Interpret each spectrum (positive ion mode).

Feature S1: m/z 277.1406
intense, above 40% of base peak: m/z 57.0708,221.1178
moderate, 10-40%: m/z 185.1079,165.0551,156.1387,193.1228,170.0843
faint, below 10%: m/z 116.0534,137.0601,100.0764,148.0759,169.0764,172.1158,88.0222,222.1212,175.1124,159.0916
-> The ion is C12H25N2OS2+. A better scan would help confirm this. Much of the strong signal is not assigned to this ion. tR 25.2 min.

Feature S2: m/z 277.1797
intense, above 40% of base peak: m/z 221.1178 [C13H17O3+],185.1078
moderate, 10-40%: m/z 165.0550 [C9H9O3+],57.0708 [C4H9+],277.1804 [precursor],193.1229 [C12H17O2+],170.0842,137.0602 [C8H9O2+]
faint, below 10%: m/z 222.1211,169.0763,159.0920,175.1118 [C12H15O+],186.1108,156.1388,161.0965
-> Ion C17H25O3+, likely [M+H]+ of C17H24O3; structure open. tR 25.3 min.

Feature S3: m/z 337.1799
intense, above 40% of base peak: m/z 119.0861 [C9H11+]
moderate, 10-40%: m/z 105.0341 [C7H5O+],91.0550 [C7H7+]
faint, below 10%: m/z 145.1016 [C11H13+],105.0705 [C8H9+],175.0758 [C11H11O2+],120.0893,157.1016 [C12H13+],221.1178,201.0910
-> Ion C22H25O3+, likely [M+H]+ of C22H24O3; structure open. tR 25.5 min.

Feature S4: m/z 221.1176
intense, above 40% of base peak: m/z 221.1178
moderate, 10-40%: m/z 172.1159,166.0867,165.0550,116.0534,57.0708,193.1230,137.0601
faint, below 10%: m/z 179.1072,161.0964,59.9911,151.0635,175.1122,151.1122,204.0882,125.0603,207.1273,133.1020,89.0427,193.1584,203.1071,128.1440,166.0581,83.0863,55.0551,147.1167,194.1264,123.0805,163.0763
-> The ion is C13H17O3+. tR 25.9 min.

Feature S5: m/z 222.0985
intense, above 40% of base peak: m/z 166.0867,172.1158 [C9H18NS+],116.0534 [C5H10NS+]
moderate, 10-40%: m/z 57.0708 [C4H9+],165.0551,151.0629,193.1231,137.0601,222.0998 [precursor]
faint, below 10%: m/z 207.1258,59.9911 [CH2NS+],149.0238,204.0889 [C9H18NS2+],166.0586,167.0895,89.0427 [C4H9S+],55.0551,173.1189,179.1072,161.0962
-> Best ion formula, uncertain: C9H20NOS2+. This spectrum alone may not be enough to confirm it. tR 25.9 min.
Candidates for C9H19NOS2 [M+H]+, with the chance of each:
  hydroxy N,N-dibutylcarbamodithioate, CCCCN(CCCC)C(=S)SO 42%
  not listed 58%

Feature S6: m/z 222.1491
intense, above 40% of base peak: m/z 222.1494 [precursor],166.0867 [C9H12NO2+]
moderate, 10-40%: m/z 116.0534,172.1160
faint, below 10%: m/z 151.0632 [C8H9NO2+•],57.0708 [C4H9+],165.0549,207.1261,59.9911,149.0239,137.0601 [C8H9O2+],167.0892,193.1231 [C12H17O2+],166.0586,204.0888
-> Best ion formula, uncertain: C13H20NO2+. A better scan would help confirm this. tR 25.9 min.

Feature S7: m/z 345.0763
intense, above 40% of base peak: m/z 88.0223 [C3H6NS+],224.0745 [C11H14NO2S+],151.9661,209.0511 [C10H11NO2S+•]
moderate, 10-40%: m/z 119.9942 [C3H6NS2+]
faint, below 10%: m/z 225.0802,118.0657 [C8H8N+],196.0431 [C9H10NO2S+],208.0433 [C10H10NO2S+],193.1102,210.0551,151.0458
-> Best ion formula, uncertain: C14H21N2O2S3+. tR 26.4 min.

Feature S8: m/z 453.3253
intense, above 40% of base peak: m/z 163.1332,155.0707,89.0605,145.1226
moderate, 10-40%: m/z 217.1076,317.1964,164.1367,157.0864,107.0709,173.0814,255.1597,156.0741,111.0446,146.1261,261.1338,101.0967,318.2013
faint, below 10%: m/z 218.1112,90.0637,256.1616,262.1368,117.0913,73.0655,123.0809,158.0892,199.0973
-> [M+NH4]+ of C22H42O8; best candidate, uncertain: Bis[2-(2-butoxyethoxy)ethyl] hexandioate, CCCCOCCOCCOC(=O)CCCCC(=O)OCCOCCOCCCC. What was isolated is the M+1 isotope of that ion. tR 26.4 min.

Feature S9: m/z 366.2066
intense, above 40% of base peak: m/z 119.0860 [C9H11+],213.0914 [C14H13O2+],105.0341 [C7H5O+]
moderate, 10-40%: m/z 105.0705 [C8H9+],277.1227 [C19H17O2+],249.1276,153.0549 [C8H9O3+],291.1384 [C20H19O2+]
faint, below 10%: m/z 91.0549 [C7H7+],165.0914 [C10H13O2+],231.1008,157.1016 [C12H13+],233.1325,200.0836,185.0961,123.0809 [C8H11O+],139.0757 [C8H11O2+],214.0949,243.1388 [C16H19O2+],278.1277
-> Best ion formula, uncertain: C23H28NO3+. tR 26.7 min.

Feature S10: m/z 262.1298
intense, above 40% of base peak: m/z 172.1159 [C9H18NS+],116.0534 [C5H10NS+]
moderate, 10-40%: m/z 57.0707 [C4H9+],262.1299 [precursor]
faint, below 10%: m/z 71.0499 [C4H7O+],59.9911 [CH2NS+],173.1193,191.1297,192.1213
-> Ion C12H24NOS2+, likely [M+H]+ of C12H23NOS2; structure open. tR 27.0 min.
Candidates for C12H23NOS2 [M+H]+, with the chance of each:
  CCCCN(CCCC)C(=S)SCC(C)=O (in silico) 15%
  CCCCN(CCCC)C(=S)SCC1CO1 (in silico) 3%
  not listed 82%

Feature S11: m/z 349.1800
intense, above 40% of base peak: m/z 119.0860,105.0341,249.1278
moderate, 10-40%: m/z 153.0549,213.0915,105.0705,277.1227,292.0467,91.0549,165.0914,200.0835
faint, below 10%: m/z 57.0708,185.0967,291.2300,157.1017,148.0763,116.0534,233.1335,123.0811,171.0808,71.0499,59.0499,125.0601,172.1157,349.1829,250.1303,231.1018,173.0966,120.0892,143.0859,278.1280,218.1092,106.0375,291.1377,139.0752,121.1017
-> Ranked ion formulas (unconfirmed): C23H25O3+ (85% of fragment height). Under C23H25O3+: assigned ions: 277.1227 C19H17O2+, 249.1278 C18H17O+, 233.1335 C18H17+, 231.1018 C14H15O3+, 213.0915 C14H13O2+, 185.0967 C13H13O+, 173.0966 C12H13O+, 171.0808 C12H11O+, 165.0914 C10H13O2+, 157.1017 C12H13+, 153.0549 C8H9O3+, 125.0601 C7H9O2+, 123.0811 C8H11O+, 119.0860 C9H11+, 105.0705 C8H9+, 105.0341 C7H5O+, 91.0549 C7H7+, 71.0499 C4H7O+, 59.0499 C3H7O+, 57.0708 C4H9+. tR 27.1 min.

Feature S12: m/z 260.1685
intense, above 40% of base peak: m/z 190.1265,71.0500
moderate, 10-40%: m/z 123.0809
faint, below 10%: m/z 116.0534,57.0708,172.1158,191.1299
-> Ranked ion formulas (unconfirmed): C13H26NO2S+ (87% of fragment height). If right, neutral C13H25NO2S, [M+H]+. Under C13H26NO2S+: fragments: 190.1265 C9H20NOS+, 172.1158 C9H18NS+, 123.0809 C8H11O+, 116.0534 C5H10NS+, 71.0500 C4H7O+, 57.0708 C4H9+. tR 27.2 min.

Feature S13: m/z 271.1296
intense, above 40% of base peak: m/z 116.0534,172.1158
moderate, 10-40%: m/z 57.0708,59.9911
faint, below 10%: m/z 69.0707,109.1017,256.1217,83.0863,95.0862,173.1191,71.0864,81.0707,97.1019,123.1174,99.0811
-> By mass alone: 109.1017 C8H13+, 95.0862 C7H11+, 83.0863 C6H11+, 69.0707 C5H9+, 57.0708 C4H9+. Ranked ion formulas (unconfirmed): C13H23N2S2+ (82% of fragment height). tR 27.2 min.

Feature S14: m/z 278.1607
intense, above 40% of base peak: m/z 172.1158 [C9H18NS+],116.0534 [C5H10NS+],221.1177
moderate, 10-40%: m/z 57.0707 [C4H9+],260.1506 [C13H26NS2+],222.1210,165.0552,149.0236,59.9911 [CH2NS+]
faint, below 10%: m/z 193.1230,173.1191,161.0965,186.1112,185.1077,137.0597,203.1085,146.0636,261.1531,166.0585,175.1120
-> Ion C13H28NOS2+, likely [M+H]+ of C13H27NOS2; structure open. tR 27.3 min.

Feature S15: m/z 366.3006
intense, above 40% of base peak: m/z 106.0868 [C4H12NO2+],88.0764 [C4H10NO+]
moderate, 10-40%: m/z 71.0500 [C4H7O+]
faint, below 10%: m/z 70.0660 [C4H8N+],348.2909 [C22H38NO2+],109.1017,119.0860,95.0863,121.1015,305.2478
-> A weak lead: FA 18:3 amide of diethanolamine, C22H39NO3, [M+H]+. tR 27.5 min.

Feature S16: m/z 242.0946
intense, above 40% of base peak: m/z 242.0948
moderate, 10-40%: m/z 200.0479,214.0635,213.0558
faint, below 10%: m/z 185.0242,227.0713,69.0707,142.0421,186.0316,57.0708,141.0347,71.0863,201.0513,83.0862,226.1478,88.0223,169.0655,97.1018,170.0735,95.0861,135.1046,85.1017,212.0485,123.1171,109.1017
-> Losses from the precursor: C2H4 to 214.0635, C3H6 to 200.0479. Ranked ion formulas (unconfirmed): C12H17ClNO2+ (86% of fragment height). If right, neutral C12H16ClNO2, [M+H]+. Under C12H17ClNO2+: main product ions: 214.0635 C10H13ClNO2+, 200.0479 C9H11ClNO2+, 142.0421 C7H9ClN+, 83.0862 C6H11+, 71.0863 C5H11+, 69.0707 C5H9+, 57.0708 C4H9+. tR 27.6 min.

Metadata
Source given for the study: environmental samples
Sample metadata: method: hydroxyl derivatization
Title: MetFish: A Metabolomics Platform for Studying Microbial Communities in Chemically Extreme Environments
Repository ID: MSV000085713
